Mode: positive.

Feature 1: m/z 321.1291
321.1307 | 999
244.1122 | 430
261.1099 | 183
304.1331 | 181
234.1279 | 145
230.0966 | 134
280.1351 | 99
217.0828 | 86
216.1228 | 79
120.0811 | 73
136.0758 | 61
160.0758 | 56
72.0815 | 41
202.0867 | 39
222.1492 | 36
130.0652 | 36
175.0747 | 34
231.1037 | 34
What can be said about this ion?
Low-mass fragments fit 120.0811 C8H10N+, 72.0815 C4H10N+. Retention 8.8 min.

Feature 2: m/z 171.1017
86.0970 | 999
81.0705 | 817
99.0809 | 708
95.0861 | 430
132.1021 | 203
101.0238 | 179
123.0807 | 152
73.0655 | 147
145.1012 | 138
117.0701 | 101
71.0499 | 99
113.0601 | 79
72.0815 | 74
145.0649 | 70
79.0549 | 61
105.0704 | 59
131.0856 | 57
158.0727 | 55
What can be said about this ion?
Losses from the precursor: 3 H2O to 117.0701. Low-mass fragments fit 123.0807 C8H11O+, 113.0601 C6H9O2+, 105.0704 C8H9+, 101.0238 C4H5O3+, 99.0809 C6H11O+, 95.0861 C7H11+, 81.0705 C6H9+, 79.0549 C6H7+, 73.0655 C4H9O+, 71.0499 C4H7O+. Retention 8.8 min.

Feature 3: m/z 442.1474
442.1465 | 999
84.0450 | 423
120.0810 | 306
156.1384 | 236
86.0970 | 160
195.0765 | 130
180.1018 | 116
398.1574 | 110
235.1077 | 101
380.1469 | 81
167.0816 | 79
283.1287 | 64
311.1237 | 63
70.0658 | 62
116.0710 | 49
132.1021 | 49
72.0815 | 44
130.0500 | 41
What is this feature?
Losses from the precursor: CO2 to 398.1574. Low-mass fragments fit 167.0816 C8H11N2O2+, 156.1384 C9H18NO+, 132.1021 C6H14NO2+, 130.0500 C5H8NO3+, 120.0810 C8H10N+, 116.0710 C5H10NO2+, 86.0970 C5H12N+, 84.0450 C4H6NO+, 72.0815 C4H10N+, 70.0658 C4H8N+. Candidate ion formulas, none certain: C19H20N7O6+ (100% of fragment height). Retention 9.0 min.

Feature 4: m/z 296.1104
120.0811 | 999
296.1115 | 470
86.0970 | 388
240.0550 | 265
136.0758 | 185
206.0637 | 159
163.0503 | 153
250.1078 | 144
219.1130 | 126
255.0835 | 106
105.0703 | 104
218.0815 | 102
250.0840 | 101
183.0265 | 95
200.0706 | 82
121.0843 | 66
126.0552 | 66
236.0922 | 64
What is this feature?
Low-mass fragments fit 136.0758 C8H10NO+, 126.0552 C6H8NO2+, 120.0811 C8H10N+, 105.0703 C8H9+, 86.0970 C5H12N+. Candidate ion formulas, none certain: C18H18NOS+ (46% of fragment height). Retention 9.8 min.

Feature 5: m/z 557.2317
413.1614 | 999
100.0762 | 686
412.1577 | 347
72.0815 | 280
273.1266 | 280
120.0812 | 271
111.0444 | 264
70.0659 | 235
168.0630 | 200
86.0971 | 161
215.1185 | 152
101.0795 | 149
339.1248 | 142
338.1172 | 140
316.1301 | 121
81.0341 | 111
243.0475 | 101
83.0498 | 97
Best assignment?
Low-mass fragments fit 120.0812 C8H10N+, 111.0444 C6H7O2+, 100.0762 C5H10NO+, 86.0971 C5H12N+, 83.0498 C5H7O+, 81.0341 C5H5O+. Candidate ion formulas, none certain: C29H37N2O7S+ (77% of fragment height). Retention 9.2 min.

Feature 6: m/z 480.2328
224.0916 | 999 [C11H14NO4+]
182.0813 | 875 [C9H12NO3+]
136.0758 | 872 [C8H10NO+]
178.0863 | 683 [C10H12NO2+]
206.0812 | 504 [C11H12NO3+]
100.0762 | 453 [C5H10NO+]
86.0970 | 424 [C5H12N+]
164.0706 | 342 [C9H10NO2+]
119.0494 | 321 [C8H7O+]
197.1286 | 302 [C10H17N2O2+]
257.1492 | 260 [C12H21N2O4+]
146.1175 | 225 [C7H16NO2+]
84.0450 | 218 [C4H6NO+]
111.0444 | 213 [C6H7O2+]
72.0814 | 190 [C4H10N+]
101.0795 | 138
91.0547 | 116 [C7H7+]
165.0551 | 103 [C9H9O3+]
What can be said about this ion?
Ion C23H34N3O8+, likely [M+H]+ of C23H33N3O8; structure open. Retention 8.9 min.

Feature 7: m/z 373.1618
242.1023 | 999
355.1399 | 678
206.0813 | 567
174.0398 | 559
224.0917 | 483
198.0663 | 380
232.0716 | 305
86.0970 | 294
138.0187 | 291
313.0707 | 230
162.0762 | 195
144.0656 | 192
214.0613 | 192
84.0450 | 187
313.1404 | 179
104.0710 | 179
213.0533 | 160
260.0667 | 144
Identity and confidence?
Losses from the precursor: C2H4O2 to 313.1404. Low-mass fragments fit 144.0656 C6H10NO3+, 104.0710 C4H10NO2+, 86.0970 C5H12N+, 84.0450 C4H6NO+. Retention 9.7 min.

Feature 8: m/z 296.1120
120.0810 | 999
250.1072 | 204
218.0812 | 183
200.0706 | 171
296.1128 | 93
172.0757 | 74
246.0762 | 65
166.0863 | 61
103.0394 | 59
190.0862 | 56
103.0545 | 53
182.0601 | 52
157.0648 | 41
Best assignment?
Losses from the precursor: CH2O2 to 250.1072, C6H8O6 to 120.0810. Candidate ion formulas, none certain: C14H18NO6+ (95% of fragment height). Top candidate: [M+H]+ of C14H17NO6. If C14H18NO6+: peaks explained: 250.1072 C13H16NO4+, 246.0762 C13H12NO4+, 218.0812 C12H12NO3+, 200.0706 C12H10NO2+, 190.0862 C11H12NO2+, 182.0601 C12H8NO+, 172.0757 C11H10NO+, 166.0863 C9H12NO2+, 157.0648 C11H9O+, 120.0810 C8H10N+, 103.0545 C8H7+, 103.0394 C4H7O3+. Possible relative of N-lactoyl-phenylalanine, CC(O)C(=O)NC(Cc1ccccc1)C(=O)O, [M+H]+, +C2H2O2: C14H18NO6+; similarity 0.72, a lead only. Retention 9.8 min.

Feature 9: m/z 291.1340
120.0810 | 999 [C8H10N+ (loss of C7H9NO4)]
231.1129 | 383 [C13H15N2O2+ (loss of C2H4O2)]
259.1078 | 324 [C14H15N2O3+ (loss of CH4O)]
84.0450 | 236 [C4H6NO+]
186.0915 | 116 [C12H12NO+ (loss of C3H7NO3)]
What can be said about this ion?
Tentatively COC(=O)CCC1NC(=O)C(Cc2ccccc2)NC1=O or a related isomer (C15H18N2O4, [M+H]+). Class: Carboxylic acids and derivatives. Retention 8.7 min.
Structure candidates for C15H18N2O4 [M+H]+, most likely first: COC(=O)CCC1NC(=O)C(Cc2ccccc2)NC1=O 0.66 | something else 0.34

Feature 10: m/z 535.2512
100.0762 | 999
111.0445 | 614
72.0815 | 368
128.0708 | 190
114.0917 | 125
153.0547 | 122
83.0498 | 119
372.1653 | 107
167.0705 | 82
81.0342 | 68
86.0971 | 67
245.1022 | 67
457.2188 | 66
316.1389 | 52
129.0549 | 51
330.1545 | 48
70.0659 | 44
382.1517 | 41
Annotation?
Low-mass fragments fit 153.0547 C8H9O3+, 129.0549 C6H9O3+, 128.0708 C6H10NO2+, 114.0917 C6H12NO+, 111.0445 C6H7O2+, 100.0762 C5H10NO+, 86.0971 C5H12N+, 83.0498 C5H7O+, 81.0342 C5H5O+. Retention 9.3 min.

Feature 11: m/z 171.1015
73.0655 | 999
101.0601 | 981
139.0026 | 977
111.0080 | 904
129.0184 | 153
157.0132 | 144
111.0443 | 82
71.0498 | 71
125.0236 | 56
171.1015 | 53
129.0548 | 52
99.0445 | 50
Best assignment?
The ion is C9H15O3+. Some main peaks are unassigned, so the spectrum may be mixed. Retention 9.2 min.

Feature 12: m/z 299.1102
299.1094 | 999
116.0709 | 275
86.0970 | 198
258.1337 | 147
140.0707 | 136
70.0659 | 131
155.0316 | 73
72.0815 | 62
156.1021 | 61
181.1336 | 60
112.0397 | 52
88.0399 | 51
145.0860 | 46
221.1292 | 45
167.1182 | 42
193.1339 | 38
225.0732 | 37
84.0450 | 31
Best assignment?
Low-mass fragments fit 167.1182 C9H15N2O+, 156.1021 C8H14NO2+, 145.0860 C7H13O3+, 140.0707 C7H10NO2+, 116.0709 C5H10NO2+, 112.0397 C5H6NO2+, 88.0399 C3H6NO2+, 86.0970 C5H12N+, 84.0450 C4H6NO+, 72.0815 C4H10N+. Retention 9.1 min.

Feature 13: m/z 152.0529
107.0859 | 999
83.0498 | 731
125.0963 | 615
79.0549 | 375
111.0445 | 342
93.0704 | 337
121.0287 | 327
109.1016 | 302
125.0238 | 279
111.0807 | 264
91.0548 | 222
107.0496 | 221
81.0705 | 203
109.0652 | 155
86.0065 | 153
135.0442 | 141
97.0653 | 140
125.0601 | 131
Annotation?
Low-mass fragments fit 93.0704 C7H9+, 91.0548 C7H7+, 79.0549 C6H7+. Retention 9.4 min.

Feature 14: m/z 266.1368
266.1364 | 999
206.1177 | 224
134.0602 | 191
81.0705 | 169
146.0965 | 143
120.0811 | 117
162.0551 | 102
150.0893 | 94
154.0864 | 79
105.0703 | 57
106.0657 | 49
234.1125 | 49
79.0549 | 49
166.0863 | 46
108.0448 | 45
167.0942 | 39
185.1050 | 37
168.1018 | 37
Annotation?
Low-mass fragments fit 154.0864 C8H12NO2+, 146.0965 C10H12N+, 81.0705 C6H9+, 79.0549 C6H7+. Retention 9.5 min.

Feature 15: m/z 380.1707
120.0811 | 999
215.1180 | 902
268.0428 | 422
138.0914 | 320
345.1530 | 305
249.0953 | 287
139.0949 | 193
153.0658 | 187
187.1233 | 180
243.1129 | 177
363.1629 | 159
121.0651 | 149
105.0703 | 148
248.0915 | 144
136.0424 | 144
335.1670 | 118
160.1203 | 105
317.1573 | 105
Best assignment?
Ion C19H26NO7+, likely [M+H]+ of C19H25NO7; structure open. Retention 9.8 min.

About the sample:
Organism listed for the study: Streptomyces
Instrument: Q Exactive
Sample metadata: extract: methanol; genotype: wild type
Title: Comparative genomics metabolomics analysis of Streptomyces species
